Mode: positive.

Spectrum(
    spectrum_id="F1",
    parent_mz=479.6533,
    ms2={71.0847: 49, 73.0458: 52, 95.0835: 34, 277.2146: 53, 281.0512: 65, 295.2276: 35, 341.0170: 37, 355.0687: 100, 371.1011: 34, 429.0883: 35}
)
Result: Formula: undetermined. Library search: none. Eluted at 12.7 min.

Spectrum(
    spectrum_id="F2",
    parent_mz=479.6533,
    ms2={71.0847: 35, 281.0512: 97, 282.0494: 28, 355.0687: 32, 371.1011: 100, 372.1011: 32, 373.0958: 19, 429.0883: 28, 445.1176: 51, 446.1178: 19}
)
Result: Formula: undetermined. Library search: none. Eluted at 12.8 min.

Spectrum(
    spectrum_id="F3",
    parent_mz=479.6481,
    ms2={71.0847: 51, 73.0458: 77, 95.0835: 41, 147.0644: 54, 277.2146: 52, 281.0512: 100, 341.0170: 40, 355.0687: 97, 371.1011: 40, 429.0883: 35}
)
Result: Formula: undetermined. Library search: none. Eluted at 12.8 min.

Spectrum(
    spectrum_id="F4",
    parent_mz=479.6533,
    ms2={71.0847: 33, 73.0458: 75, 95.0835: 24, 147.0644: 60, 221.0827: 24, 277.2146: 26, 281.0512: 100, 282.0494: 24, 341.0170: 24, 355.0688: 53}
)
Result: Formula: undetermined. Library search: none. Eluted at 12.8 min.

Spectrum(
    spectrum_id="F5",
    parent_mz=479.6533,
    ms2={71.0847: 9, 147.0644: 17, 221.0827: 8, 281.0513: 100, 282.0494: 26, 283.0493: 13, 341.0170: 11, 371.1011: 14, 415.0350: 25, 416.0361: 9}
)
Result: Reads as siloxane background ion. Eluted at 12.8 min.

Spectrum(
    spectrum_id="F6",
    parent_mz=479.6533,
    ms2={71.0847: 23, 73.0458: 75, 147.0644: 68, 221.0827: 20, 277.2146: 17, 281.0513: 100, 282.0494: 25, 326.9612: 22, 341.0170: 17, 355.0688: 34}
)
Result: Formula: undetermined. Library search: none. Eluted at 12.8 min.

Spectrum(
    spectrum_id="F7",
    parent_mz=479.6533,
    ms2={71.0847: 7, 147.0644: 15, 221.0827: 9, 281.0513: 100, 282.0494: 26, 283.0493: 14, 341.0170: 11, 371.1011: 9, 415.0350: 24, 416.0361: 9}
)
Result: Reads as siloxane background ion. Eluted at 12.8 min.

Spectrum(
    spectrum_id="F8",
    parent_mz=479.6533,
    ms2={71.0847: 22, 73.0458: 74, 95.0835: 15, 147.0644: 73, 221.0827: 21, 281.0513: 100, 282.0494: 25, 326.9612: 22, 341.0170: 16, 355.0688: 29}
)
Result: Formula: undetermined. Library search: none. Eluted at 12.8 min.

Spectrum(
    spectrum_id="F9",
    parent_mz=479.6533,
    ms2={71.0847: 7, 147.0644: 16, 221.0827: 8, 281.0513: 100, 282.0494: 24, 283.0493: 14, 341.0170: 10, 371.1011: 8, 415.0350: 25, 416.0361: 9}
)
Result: Reads as siloxane background ion. Eluted at 12.8 min.

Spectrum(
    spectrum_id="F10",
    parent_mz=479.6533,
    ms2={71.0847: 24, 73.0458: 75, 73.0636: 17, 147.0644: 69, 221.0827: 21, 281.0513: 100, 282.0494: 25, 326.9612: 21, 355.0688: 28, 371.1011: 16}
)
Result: Formula: undetermined. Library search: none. Eluted at 12.8 min.

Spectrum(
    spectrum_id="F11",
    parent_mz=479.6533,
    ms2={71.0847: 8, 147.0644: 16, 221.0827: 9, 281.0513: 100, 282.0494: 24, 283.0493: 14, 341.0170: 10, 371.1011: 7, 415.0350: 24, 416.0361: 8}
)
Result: Reads as siloxane background ion. Eluted at 12.8 min.

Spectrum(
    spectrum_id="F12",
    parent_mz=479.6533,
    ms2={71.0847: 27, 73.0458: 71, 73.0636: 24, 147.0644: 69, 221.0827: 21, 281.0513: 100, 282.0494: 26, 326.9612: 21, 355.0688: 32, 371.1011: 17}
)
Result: Formula: undetermined. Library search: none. Eluted at 12.8 min.

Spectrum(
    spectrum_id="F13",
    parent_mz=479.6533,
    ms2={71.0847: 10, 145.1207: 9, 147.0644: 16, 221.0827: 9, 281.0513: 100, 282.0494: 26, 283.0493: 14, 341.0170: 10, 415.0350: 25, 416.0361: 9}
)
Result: Reads as siloxane background ion. Eluted at 12.8 min.

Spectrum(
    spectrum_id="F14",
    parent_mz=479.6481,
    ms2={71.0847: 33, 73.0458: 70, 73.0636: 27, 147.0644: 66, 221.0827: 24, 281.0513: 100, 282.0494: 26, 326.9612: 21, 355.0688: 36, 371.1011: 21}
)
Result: Formula: undetermined. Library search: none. Eluted at 12.8 min.

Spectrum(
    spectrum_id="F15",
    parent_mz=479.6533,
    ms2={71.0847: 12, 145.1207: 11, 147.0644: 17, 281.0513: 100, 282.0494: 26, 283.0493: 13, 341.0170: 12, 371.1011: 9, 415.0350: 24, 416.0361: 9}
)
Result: Reads as siloxane background ion. Eluted at 12.8 min.

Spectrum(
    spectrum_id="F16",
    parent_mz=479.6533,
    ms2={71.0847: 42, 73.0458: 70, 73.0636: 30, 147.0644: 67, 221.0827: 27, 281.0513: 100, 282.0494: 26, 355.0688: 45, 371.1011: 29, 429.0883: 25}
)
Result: Formula: undetermined. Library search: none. Eluted at 12.8 min.

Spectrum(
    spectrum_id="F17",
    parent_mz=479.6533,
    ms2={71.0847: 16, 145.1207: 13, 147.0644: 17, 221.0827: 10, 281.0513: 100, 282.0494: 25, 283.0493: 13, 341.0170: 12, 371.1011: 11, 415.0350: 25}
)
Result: Reads as siloxane background ion. Eluted at 12.8 min.

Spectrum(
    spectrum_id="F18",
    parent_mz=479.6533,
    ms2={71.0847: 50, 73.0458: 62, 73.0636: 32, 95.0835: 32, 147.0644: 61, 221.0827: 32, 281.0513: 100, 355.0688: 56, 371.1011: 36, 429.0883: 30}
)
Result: Formula: undetermined. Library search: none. Eluted at 12.8 min.

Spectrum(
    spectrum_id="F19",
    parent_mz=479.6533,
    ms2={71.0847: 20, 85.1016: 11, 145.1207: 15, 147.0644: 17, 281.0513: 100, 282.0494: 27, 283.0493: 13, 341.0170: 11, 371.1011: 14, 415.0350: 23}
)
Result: Reads as siloxane background ion. Eluted at 12.8 min.

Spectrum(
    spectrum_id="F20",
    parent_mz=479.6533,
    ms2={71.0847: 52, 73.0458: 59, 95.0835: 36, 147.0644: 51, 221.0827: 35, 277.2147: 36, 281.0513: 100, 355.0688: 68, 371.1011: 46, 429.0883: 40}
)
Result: Formula: undetermined. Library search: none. Eluted at 12.8 min.

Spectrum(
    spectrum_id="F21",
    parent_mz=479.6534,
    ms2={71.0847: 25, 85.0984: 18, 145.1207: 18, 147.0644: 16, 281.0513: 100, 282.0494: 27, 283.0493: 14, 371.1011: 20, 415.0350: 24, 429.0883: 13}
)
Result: Formula: undetermined. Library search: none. Eluted at 12.8 min.

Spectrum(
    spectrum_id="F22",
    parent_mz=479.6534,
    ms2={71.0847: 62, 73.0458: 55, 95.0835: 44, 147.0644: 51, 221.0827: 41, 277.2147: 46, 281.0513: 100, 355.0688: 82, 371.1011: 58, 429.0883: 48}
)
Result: Formula: undetermined. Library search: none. Eluted at 12.8 min.

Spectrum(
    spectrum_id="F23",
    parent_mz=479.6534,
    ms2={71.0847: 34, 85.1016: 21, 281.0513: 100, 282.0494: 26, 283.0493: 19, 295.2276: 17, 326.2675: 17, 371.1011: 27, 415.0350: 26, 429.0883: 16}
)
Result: Small ions: 85.1016 C6H13+. Formula: undetermined. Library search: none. Eluted at 12.8 min.

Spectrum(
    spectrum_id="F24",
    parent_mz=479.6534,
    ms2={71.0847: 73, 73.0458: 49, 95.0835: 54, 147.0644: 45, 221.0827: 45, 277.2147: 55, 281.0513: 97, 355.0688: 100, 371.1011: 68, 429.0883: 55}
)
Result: Formula: undetermined. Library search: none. Eluted at 12.8 min.

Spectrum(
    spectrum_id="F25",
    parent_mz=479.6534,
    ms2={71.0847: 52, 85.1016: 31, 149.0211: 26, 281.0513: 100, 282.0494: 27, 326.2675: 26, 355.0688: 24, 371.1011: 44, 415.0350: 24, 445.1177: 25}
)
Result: Small ions: 85.1016 C6H13+. Formula: undetermined. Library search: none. Eluted at 12.9 min.

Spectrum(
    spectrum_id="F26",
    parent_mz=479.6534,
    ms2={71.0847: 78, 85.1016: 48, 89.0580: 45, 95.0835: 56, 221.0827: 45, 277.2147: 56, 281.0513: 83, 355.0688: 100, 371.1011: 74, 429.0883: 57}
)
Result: Small ions: 85.1016 C6H13+. Formula: undetermined. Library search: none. Eluted at 12.9 min.

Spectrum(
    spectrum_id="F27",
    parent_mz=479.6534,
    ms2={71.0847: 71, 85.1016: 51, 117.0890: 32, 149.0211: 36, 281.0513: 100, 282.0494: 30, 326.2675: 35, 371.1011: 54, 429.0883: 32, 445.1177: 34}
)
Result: Small ions: 85.1016 C6H13+. Formula: undetermined. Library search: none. Eluted at 12.9 min.

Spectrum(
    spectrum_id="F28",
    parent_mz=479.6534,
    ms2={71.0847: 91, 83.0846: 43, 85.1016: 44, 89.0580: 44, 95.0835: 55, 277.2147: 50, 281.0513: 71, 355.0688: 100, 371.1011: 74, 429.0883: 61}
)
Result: Small ions: 85.1016 C6H13+. Formula: undetermined. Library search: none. Eluted at 12.9 min.

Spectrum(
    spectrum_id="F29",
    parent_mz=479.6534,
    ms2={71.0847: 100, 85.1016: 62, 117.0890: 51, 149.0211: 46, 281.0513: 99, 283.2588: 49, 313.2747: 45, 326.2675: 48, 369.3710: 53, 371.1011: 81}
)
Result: Small ions: 85.1016 C6H13+. Formula: undetermined. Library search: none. Eluted at 12.9 min.

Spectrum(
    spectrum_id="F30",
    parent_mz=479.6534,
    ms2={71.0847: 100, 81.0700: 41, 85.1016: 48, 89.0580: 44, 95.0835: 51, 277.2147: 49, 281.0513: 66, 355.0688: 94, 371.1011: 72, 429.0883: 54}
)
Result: Small ions: 85.1016 C6H13+, 81.0700 C6H9+. Formula: undetermined. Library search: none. Eluted at 12.9 min.

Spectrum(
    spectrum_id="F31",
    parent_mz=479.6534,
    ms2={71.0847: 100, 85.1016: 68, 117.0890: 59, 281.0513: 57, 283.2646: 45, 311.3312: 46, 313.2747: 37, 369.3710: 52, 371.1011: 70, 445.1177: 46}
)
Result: Small ions: 85.1016 C6H13+. Formula: undetermined. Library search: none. Eluted at 12.9 min.

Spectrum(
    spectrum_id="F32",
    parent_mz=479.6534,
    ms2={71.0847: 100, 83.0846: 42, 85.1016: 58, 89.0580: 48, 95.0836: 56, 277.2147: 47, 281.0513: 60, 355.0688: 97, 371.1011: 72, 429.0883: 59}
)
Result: Small ions: 85.1016 C6H13+. Formula: undetermined. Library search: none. Eluted at 12.9 min.

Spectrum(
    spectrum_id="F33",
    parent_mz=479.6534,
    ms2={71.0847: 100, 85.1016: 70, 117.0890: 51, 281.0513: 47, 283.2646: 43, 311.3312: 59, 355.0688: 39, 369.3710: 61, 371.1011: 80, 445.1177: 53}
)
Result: Small ions: 85.1016 C6H13+. Formula: undetermined. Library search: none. Eluted at 12.9 min.

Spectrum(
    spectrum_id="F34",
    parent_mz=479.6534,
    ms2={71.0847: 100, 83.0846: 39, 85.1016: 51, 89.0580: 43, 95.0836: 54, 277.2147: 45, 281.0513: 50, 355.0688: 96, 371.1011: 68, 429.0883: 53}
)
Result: Small ions: 85.1016 C6H13+. Formula: undetermined. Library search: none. Eluted at 12.9 min.

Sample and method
Study organism: Water
Method: in-house method, reversed-phase LC-HRMS
Material: drinking water passive sampler extract
